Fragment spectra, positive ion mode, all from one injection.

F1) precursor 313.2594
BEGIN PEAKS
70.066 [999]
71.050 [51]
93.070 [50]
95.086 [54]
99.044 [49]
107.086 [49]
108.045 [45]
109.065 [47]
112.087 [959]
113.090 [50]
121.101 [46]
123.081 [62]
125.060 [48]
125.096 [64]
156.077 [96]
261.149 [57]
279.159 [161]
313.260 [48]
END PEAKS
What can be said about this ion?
Low-mass fragments fit 95.086 C7H11+, 71.050 C4H7O+, 70.066 C4H8N+. Often a marker: 70.066 (proline immonium); isomers are possible. Tentative formulas, best first: C16H33N4O2+ (score 0.15, explains 79%). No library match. Eluted at 152 s.

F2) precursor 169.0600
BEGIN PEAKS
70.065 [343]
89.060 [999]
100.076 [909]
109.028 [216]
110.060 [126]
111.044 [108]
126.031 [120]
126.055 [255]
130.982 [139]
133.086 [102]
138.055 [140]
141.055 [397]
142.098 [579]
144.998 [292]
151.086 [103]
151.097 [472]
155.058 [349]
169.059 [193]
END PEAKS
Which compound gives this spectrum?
Ion formula probably C7H9N2O3+. This spectrum alone may not be enough to confirm it. Eluted at 25 s.

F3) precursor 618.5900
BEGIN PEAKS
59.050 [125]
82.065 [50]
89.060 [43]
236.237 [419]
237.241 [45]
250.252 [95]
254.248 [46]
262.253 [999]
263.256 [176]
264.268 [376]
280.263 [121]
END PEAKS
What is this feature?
Low-mass fragments fit 82.065 C5H8N+, 59.050 C3H7O+. No confident formula. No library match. Eluted at 351 s.

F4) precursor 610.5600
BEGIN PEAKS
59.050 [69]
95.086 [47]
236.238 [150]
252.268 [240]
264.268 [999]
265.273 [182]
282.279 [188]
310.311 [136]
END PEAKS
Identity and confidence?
Low-mass fragments fit 59.050 C3H7O+. Tentative formulas, best first: C38H76NO2S+ (score 0.14, explains 86%). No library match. Eluted at 366 s.

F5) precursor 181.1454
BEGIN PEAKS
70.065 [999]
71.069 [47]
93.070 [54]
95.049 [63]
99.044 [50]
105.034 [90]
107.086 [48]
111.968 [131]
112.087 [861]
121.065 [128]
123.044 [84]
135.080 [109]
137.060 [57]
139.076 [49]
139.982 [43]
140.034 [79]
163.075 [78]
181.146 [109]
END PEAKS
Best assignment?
Ion formula probably C9H17N4+. This spectrum alone may not be enough to confirm it. Eluted at 38 s.
Fragment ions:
70.065 = C4H8N+
93.070 = C7H9+ (C2H8N4 lost)
112.087 = C5H10N3+ (C4H7N lost)
181.146 = C9H17N4+ precursor

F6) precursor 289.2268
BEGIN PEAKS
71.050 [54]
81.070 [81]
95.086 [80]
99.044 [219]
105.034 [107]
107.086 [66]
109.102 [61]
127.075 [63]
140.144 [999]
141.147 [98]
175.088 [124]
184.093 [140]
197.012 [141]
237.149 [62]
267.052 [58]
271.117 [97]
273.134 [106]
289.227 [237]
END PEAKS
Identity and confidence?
[M+H]+ of C18H28N2O; best candidate, uncertain: Bupivacaine, CCCCN1CCCCC1C(=O)Nc1c(C)cccc1C. Class: Carboxylic acids and derivatives. Eluted at 146 s.
Structure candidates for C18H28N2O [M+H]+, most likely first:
Bupivacaine, CCCCN1CCCCC1C(=O)Nc1c(C)cccc1C: 58%
other: 42%
Fragment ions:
71.050 = C4H7O+
81.070 = C6H9+
95.086 = C7H11+
105.034 = C7H5O+
107.086 = C8H11+
109.102 = C8H13+
140.144 = C9H18N+
289.227 = C18H29N2O+ precursor

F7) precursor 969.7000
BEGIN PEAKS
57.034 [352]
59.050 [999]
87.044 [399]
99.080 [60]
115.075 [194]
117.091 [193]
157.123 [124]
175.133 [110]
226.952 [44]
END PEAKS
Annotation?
Low-mass fragments fit 157.123 C9H17O2+, 87.044 C4H7O2+, 59.050 C3H7O+, 57.034 C3H5O+. No confident formula. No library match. Eluted at 440 s.

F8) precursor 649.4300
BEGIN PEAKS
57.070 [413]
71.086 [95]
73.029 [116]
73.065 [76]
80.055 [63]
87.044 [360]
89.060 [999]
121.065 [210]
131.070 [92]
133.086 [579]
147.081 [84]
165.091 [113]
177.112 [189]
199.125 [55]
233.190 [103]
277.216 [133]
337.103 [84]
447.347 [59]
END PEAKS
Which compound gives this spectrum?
Low-mass fragments fit 89.060 C4H9O2+, 87.044 C4H7O2+, 73.065 C4H9O+, 73.029 C3H5O2+, 71.086 C5H11+, 57.070 C4H9+. Often a marker: 89.060 (polyethylene glycol unit); isomers are possible. Tentative formulas, best first: C37H61O9+ (score 0.32, explains 94%). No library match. Eluted at 246 s.

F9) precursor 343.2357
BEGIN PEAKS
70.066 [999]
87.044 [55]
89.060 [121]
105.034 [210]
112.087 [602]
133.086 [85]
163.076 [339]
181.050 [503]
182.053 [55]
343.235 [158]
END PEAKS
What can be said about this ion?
Low-mass fragments fit 89.060 C4H9O2+, 87.044 C4H7O2+, 70.066 C4H8N+. Often a marker: 70.066 (proline immonium); isomers are possible. No confident formula. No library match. Eluted at 110 s.

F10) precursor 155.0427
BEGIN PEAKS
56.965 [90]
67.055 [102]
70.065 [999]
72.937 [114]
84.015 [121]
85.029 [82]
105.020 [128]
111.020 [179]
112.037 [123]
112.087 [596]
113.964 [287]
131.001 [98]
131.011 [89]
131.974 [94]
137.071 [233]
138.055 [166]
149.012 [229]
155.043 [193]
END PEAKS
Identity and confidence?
Ion formula probably C4H8N2NaO3+. This spectrum alone may not be enough to confirm it. Eluted at 21 s.

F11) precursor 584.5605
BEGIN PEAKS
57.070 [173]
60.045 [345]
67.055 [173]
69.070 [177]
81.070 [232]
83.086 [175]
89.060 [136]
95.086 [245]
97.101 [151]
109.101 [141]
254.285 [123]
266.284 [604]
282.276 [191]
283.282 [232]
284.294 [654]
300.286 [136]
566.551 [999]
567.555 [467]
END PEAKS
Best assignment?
Ion C36H74NO4+, likely [M+H]+ of C36H73NO4; structure open. Class: Sphingolipids. Eluted at 332 s.
Fragment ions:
57.070 = C4H9+
60.045 = C2H6NO+
67.055 = C5H7+
69.070 = C5H9+
81.070 = C6H9+
83.086 = C6H11+
95.086 = C7H11+
97.101 = C7H13+
109.101 = C8H13+
254.285 = C17H36N+
266.284 = C18H36N+
284.294 = C18H38NO+
566.551 = C36H72NO3+ (H2O lost)

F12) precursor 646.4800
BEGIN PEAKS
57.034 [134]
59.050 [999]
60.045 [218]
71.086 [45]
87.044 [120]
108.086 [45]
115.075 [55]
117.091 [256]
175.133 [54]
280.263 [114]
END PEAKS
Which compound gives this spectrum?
Tentative formulas, best first: C35H69NO7P+ (score 0.81, explains 89%); C37H64N3O6+ (score 0.10, explains 89%). Top candidate: [M+H]+ of C35H68NO7P. Under C35H69NO7P+: assigned ions: 280.263 C18H34NO+, 175.133 C9H19O3+, 117.091 C6H13O2+, 115.075 C6H11O2+, 87.044 C4H7O2+, 71.086 C5H11+, 60.045 C2H6NO+, 59.050 C3H7O+, 57.034 C3H5O+. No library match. Eluted at 375 s.

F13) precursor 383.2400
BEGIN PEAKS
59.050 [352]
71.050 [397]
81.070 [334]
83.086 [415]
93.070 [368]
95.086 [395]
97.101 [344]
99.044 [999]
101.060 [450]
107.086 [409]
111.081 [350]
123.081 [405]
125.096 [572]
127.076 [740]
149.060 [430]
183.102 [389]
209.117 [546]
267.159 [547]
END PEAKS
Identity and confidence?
Ion formula probably C21H35O6+. This scan alone may not settle the call. Eluted at 173 s.
Structure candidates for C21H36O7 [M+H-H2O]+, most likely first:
Bonactin, CCC(O)CC1CCC(C(C)C(=O)OC(C)CC2CCC(C(C)C(=O)O)O2)O1: 10%
other: 90%
Fragment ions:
59.050 = C3H7O+
71.050 = C4H7O+
81.070 = C6H9+
83.086 = C6H11+
93.070 = C7H9+
95.086 = C7H11+
97.101 = C7H13+
99.044 = C5H7O2+
101.060 = C5H9O2+
107.086 = C8H11+
111.081 = C7H11O+
123.081 = C8H11O+
125.096 = C8H13O+
127.076 = C7H11O2+
149.060 = C9H9O2+
183.102 = C10H15O3+
209.117 = C12H17O3+
267.159 = C15H23O4+

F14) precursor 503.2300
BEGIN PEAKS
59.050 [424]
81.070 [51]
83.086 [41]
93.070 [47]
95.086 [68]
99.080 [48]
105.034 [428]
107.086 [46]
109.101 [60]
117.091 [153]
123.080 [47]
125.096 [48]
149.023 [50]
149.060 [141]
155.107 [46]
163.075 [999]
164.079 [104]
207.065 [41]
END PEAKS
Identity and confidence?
Low-mass fragments fit 109.101 C8H13+, 95.086 C7H11+, 81.070 C6H9+, 59.050 C3H7O+. Tentative formulas, best first: C27H35O9+ (score 0.11, explains 95%). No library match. Eluted at 239 s.

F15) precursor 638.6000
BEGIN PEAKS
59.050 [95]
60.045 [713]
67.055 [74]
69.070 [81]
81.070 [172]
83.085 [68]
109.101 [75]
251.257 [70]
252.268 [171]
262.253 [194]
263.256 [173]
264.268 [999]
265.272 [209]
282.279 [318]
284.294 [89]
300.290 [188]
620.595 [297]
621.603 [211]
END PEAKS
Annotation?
Low-mass fragments fit 109.101 C8H13+, 83.085 C6H11+, 81.070 C6H9+, 69.070 C5H9+, 67.055 C5H7+, 60.045 C2H6NO+, 59.050 C3H7O+. No confident formula. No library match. Eluted at 373 s.

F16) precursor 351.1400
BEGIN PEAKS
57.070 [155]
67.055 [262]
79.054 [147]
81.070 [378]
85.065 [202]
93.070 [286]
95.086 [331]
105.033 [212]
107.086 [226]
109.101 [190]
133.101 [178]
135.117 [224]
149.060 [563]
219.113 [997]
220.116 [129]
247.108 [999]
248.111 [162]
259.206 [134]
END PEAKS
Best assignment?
Low-mass fragments fit 135.117 C10H15+, 133.101 C10H13+, 109.101 C8H13+, 107.086 C8H11+, 95.086 C7H11+, 93.070 C7H9+, 85.065 C5H9O+, 81.070 C6H9+, 79.054 C6H7+, 67.055 C5H7+, 57.070 C4H9+. No confident formula. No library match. Eluted at 185 s.

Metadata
Sample origin: Homo sapiens
MS platform: Q Exactive
Study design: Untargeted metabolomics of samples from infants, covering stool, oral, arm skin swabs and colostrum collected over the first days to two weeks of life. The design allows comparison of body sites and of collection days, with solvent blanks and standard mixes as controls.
Sample metadata: method: C18 reverse phase, positive ESI, Q Exactive; extract: ethanol-water (9:1); material: feces; time: day 2
